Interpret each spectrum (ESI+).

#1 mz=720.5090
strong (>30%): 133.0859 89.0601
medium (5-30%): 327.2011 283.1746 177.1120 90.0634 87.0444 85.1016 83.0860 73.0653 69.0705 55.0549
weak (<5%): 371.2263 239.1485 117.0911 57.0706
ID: Ion C34H74NO14+, likely [M+NH4]+ of C34H70O14; structure open. A better scan would help confirm this. Confidence 0.72. Eluted at 154 s.
Possible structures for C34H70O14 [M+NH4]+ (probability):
CCCCCCCCOCCOCCOCCOCCOCCOCCOCCOCCOCCOCCOCCOCCOCCO: 31%
not listed: 69%
Peaks:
55.0549 = C4H7+
57.0706 = C4H9+
69.0705 = C5H9+
73.0653 = C4H9O+
83.0860 = C6H11+
85.1016 = C6H13+
87.0444 = C4H7O2+
89.0601 = C4H9O2+
117.0911 = C6H13O2+
239.1485 = C10H23O6+
283.1746 = C12H27O7+
327.2011 = C14H31O8+

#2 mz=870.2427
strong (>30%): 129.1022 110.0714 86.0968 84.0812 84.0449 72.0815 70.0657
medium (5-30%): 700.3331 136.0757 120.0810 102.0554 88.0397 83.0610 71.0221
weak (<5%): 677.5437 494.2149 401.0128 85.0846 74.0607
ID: By mass alone: 136.0757 C8H10NO+, 129.1022 C6H13N2O+, 120.0810 C8H10N+, 110.0714 C5H8N3+, 102.0554 C4H8NO2+, 88.0397 C3H6NO2+, 86.0968 C5H12N+, 84.0812 C5H10N+, 84.0449 C4H6NO+, 83.0610 C4H7N2+, 72.0815 C4H10N+, 70.0657 C4H8N+. Eluted at 373 s.

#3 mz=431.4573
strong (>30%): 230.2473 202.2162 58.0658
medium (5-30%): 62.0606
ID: By mass alone: 62.0606 C2H8NO+, 58.0658 C3H8N+. Eluted at 159 s.

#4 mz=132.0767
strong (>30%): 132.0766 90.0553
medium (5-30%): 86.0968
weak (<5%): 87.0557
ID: Likely Creatine, CN(CC(=O)O)C(=N)N (C4H9N3O2, [M+H]+). Class: Carboxylic acids and derivatives. Confidence 0.89. Eluted at 199 s.
Possible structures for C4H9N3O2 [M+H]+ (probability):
Creatine, CN(CC(=O)O)C(=N)N: 89%
not listed: 11%
Peaks:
87.0557 = C3H7N2O+
90.0553 = C3H8NO2+
132.0766 = C4H10N3O2+ (precursor)

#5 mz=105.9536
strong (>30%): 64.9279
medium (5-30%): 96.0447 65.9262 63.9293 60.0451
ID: Unknown. Eluted at 346 s.

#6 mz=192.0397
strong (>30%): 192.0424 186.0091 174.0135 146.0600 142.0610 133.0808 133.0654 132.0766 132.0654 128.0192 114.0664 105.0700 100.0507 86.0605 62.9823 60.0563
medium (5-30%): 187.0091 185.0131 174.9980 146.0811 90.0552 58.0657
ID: By mass alone: 142.0610 C5H8N3O2+, 114.0664 C4H8N3O+, 100.0507 C3H6N3O+. Eluted at 21 s.

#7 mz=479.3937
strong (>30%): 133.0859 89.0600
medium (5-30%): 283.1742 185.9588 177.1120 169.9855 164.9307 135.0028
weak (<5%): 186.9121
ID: Ion C26H55O7+, likely [M+H]+ of C26H54O7; structure open. A better scan would help confirm this. Confidence 0.73. Eluted at 14 s.
Possible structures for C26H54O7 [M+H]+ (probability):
3,6,9,12,15,18-Hexaoxadotriacontan-1-ol, CCCCCCCCCCCCCCOCCOCCOCCOCCOCCOCCO: 23%
CCCCCCCCCCCCCCOCOCCCOCCOCCOCCOCCO: 3%
not listed: 74%

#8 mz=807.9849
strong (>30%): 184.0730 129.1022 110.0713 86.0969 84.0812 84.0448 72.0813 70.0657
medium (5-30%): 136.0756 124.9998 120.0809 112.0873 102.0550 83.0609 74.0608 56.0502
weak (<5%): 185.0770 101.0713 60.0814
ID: By mass alone: 129.1022 C6H13N2O+, 120.0809 C8H10N+, 112.0873 C5H10N3+, 110.0713 C5H8N3+, 102.0550 C4H8NO2+, 86.0969 C5H12N+, 84.0812 C5H10N+, 84.0448 C4H6NO+, 83.0609 C4H7N2+, 74.0608 C3H8NO+, 72.0813 C4H10N+, 70.0657 C4H8N+, 56.0502 C3H6N+. Eluted at 369 s.

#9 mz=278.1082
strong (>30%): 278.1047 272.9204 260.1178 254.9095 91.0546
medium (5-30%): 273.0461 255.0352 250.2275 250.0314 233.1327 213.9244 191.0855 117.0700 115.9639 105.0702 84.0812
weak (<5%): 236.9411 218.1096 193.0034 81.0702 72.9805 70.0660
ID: Unknown. Eluted at 71 s.

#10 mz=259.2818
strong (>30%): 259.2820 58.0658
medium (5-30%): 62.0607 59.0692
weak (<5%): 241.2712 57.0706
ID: By mass alone: 58.0658 C3H8N+, 57.0706 C4H9+. Eluted at 176 s.

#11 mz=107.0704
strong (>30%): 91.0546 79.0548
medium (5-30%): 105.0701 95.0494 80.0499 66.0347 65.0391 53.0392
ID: Ion formula C4H11O3+; adduct and structure open. Eluted at 239 s.

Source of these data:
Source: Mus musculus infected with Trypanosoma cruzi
Instrument: q-exactive plus
Material: left ventricle, outer wall
Health: chronic Chagas disease
Treatment: Trypanosoma cruzi infection
Data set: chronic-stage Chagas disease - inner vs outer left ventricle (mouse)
